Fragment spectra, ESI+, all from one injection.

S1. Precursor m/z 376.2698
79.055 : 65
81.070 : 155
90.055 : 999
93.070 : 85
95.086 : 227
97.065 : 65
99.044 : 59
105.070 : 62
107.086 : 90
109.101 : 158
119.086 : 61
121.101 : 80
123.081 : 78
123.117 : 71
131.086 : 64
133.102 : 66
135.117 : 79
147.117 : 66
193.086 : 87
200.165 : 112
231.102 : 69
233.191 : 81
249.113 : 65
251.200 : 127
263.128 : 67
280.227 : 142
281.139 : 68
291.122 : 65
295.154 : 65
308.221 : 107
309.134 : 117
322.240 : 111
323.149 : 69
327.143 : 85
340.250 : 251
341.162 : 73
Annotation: Fragments with one fitting formula: 147.117 C11H15+, 135.117 C10H15+, 133.102 C10H13+, 131.086 C10H11+, 123.117 C9H15+, 123.081 C8H11O+, 121.101 C9H13+, 119.086 C9H11+, 109.101 C8H13+, 107.086 C8H11+, 105.070 C8H9+, 99.044 C5H7O2+, 97.065 C6H9O+, 95.086 C7H11+, 93.070 C7H9+, 90.055 C3H8NO2+, 81.070 C6H9+, 79.055 C6H7+. Formula: undetermined. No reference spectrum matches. tR 6.0 min.

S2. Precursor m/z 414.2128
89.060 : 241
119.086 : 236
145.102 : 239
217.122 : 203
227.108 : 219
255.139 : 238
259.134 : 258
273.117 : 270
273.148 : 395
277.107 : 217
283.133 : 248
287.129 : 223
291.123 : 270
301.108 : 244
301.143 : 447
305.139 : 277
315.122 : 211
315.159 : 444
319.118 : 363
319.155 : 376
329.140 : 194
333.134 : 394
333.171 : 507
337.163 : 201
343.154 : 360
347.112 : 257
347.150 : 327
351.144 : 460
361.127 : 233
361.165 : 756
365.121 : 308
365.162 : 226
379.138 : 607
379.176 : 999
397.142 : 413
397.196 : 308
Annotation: Fragments with one fitting formula: 145.102 C11H13+, 119.086 C9H11+, 89.060 C4H9O2+. Often a marker: 89.060 (polyethylene glycol unit); isomers are possible. Formula: undetermined. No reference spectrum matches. tR 6.0 min.

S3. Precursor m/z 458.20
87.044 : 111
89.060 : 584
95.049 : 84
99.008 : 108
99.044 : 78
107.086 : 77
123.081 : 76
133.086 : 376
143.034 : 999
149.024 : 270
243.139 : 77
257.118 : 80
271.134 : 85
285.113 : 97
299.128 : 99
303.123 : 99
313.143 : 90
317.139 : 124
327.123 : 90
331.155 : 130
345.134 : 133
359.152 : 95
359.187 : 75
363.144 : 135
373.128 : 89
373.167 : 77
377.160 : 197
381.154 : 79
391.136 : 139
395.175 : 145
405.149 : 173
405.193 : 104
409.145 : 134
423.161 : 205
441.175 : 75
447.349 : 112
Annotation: Fragments with one fitting formula: 143.034 C6H7O4+, 133.086 C6H13O3+, 123.081 C8H11O+, 107.086 C8H11+, 99.044 C5H7O2+, 99.008 C4H3O3+, 95.049 C6H7O+, 89.060 C4H9O2+, 87.044 C4H7O2+. Often a marker: 133.086 (polyethylene glycol unit), 89.060 (polyethylene glycol unit); isomers are possible. Formula: undetermined. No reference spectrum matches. tR 6.0 min.

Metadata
Source given for the study: environmental samples
MS platform: Q Exactive
Sample: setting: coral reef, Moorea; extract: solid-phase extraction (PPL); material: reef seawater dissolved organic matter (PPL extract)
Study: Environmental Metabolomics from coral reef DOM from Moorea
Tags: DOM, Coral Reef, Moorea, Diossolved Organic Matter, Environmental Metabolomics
